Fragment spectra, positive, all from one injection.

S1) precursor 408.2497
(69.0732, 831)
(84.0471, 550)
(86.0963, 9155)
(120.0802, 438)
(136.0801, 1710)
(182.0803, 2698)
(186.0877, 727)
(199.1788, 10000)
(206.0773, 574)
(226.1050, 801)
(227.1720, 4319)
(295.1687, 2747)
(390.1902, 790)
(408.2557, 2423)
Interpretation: Ion formula probably C21H34N3O5+. This spectrum alone may not be enough to confirm it. tR 9.5 min.

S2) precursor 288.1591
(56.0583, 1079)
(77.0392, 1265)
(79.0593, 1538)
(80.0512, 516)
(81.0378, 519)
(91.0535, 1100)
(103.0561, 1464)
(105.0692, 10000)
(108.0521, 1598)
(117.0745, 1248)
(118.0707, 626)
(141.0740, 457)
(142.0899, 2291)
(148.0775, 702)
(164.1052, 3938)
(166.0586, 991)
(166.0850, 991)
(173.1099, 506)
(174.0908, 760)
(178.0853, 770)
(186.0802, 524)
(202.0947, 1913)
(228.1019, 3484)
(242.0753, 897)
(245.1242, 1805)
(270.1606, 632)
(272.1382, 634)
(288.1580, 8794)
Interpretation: Peaks explained: 228.1019 C14H14NO2+, 105.0692 C8H9+, 91.0535 C7H7+, 77.0392 C6H5+. Likely formula C17H21NO3 ([M+H]+, ion C17H22NO3+). tR 9.6 min.

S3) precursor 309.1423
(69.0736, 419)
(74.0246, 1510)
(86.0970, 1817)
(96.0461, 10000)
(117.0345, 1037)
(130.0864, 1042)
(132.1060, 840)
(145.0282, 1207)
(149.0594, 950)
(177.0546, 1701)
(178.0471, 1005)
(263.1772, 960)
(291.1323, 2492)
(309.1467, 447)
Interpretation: Ion formula probably C15H21N2O5+. This spectrum alone may not be enough to confirm it. tR 9.6 min.

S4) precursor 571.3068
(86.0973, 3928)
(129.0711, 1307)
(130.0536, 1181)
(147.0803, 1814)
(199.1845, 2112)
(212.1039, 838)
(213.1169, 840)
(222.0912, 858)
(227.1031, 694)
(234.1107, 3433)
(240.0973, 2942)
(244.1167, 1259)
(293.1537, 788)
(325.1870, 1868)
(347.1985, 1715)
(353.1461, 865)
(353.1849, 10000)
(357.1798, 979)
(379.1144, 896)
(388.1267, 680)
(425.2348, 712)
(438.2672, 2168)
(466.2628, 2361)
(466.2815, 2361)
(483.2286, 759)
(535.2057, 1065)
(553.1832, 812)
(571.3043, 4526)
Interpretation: By mass alone: 129.0711 C10H9+, 86.0973 C5H12N+. Possible markers: 86.0973 (leucine or isoleucine immonium). tR 9.6 min.

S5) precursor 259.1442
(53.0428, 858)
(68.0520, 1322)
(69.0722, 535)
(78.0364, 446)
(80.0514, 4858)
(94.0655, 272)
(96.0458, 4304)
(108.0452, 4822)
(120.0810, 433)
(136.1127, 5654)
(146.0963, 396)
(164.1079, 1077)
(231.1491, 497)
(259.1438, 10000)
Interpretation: By mass alone: 164.1079 C10H14NO+, 136.1127 C9H14N+, 108.0452 C6H6NO+. tR 9.6 min.

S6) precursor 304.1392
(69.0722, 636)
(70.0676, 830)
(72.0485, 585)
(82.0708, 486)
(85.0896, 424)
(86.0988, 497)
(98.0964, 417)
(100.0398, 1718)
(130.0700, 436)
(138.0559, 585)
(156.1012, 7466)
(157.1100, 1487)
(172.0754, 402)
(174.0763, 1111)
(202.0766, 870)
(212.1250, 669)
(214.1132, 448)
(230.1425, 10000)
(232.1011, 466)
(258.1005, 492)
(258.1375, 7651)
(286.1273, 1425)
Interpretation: By mass alone: 138.0559 C7H8NO2+, 100.0398 C4H6NO2+. tR 9.6 min.

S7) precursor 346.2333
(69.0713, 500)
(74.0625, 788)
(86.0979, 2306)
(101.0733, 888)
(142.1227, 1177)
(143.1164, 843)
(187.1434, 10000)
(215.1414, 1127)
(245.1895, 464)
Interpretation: [M+H]+ of C16H31N3O5; a weak lead is Thr-Ile-Leu, CCC(C)C(NC(=O)C(N)C(C)O)C(=O)NC(CC(C)C)C(=O)O or something close to it. Class: Polypeptides. A better scan would help confirm this. Estimated probability 0.51. tR 9.6 min.
Structure candidates for C16H31N3O5 [M+H]+, most likely first: 0.08 Thr-Ile-Leu, CCC(C)C(NC(=O)C(N)C(C)O)C(=O)NC(CC(C)C)C(=O)O | 0.04 Thr-Ile-Ile, CCC(C)C(NC(=O)C(NC(=O)C(N)C(C)O)C(C)CC)C(=O)O | 0.04 Thr-Leu-Leu, CC(C)CC(NC(=O)C(CC(C)C)NC(=O)C(N)C(C)O)C(=O)O | 0.04 Thr-Leu-Ile, CCC(C)C(NC(=O)C(CC(C)C)NC(=O)C(N)C(C)O)C(=O)O | 0.80 not listed

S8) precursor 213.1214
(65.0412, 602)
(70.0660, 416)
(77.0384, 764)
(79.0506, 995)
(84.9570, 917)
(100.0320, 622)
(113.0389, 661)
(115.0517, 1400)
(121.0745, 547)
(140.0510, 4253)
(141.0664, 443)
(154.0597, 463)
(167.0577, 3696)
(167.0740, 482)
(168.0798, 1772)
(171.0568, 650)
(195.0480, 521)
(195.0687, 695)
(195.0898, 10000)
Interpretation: By mass alone: 77.0384 C6H5+. tR 9.6 min.

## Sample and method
Source given for the study: vinegar
Mass spectrometer: Agilent 5977B,  TripleTOF5600
Sample metadata: material: commercial vinegar
Project: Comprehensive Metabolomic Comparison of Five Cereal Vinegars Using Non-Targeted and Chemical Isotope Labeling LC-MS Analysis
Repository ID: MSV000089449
